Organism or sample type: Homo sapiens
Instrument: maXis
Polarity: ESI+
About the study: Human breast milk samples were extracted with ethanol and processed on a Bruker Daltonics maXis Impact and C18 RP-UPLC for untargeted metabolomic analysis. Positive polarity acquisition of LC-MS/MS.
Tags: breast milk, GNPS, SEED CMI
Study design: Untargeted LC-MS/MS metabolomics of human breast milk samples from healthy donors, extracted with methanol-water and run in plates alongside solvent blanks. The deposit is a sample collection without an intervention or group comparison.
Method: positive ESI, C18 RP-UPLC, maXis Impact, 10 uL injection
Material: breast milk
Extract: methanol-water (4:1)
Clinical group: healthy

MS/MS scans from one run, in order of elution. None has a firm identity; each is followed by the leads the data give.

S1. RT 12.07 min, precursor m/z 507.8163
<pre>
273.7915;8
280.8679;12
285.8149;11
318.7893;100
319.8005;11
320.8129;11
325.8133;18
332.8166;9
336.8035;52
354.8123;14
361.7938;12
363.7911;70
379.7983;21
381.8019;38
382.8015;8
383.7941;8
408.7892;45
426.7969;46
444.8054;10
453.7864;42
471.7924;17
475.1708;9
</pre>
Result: Likely inorganic or metal-containing ion.

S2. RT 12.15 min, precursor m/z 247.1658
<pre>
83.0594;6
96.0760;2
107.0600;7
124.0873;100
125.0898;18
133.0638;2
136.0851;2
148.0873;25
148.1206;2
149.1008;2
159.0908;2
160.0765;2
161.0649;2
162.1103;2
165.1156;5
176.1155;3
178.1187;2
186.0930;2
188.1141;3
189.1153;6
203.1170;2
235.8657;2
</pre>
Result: The ion is C12H19N6+. This scan alone may not settle the call.
Annotated peaks: 83.0594 C4H7N2+; 107.0600 C6H7N2+; 124.0873 C6H10N3+; 148.0873 C8H10N3+ (C4H9N3 lost)

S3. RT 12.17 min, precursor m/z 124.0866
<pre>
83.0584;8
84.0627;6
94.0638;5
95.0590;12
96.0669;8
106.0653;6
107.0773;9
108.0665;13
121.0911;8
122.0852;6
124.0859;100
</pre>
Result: Ion formula probably C6H10N3+.

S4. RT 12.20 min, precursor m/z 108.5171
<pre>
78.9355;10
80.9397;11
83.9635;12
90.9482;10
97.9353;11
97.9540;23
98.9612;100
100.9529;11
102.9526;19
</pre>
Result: Likely inorganic or metal-containing ion.

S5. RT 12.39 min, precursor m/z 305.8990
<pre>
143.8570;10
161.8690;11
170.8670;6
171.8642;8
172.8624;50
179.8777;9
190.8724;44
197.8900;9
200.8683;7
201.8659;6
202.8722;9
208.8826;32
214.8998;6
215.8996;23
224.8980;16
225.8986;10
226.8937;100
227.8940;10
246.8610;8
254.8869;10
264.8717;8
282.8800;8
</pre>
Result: Likely inorganic or metal-containing ion.

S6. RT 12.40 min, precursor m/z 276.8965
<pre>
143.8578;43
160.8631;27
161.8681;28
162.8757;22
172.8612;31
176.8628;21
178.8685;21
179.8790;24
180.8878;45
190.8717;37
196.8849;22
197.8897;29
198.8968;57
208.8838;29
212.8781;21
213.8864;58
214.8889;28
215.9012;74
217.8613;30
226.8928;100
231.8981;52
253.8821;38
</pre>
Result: Likely inorganic or metal-containing ion.
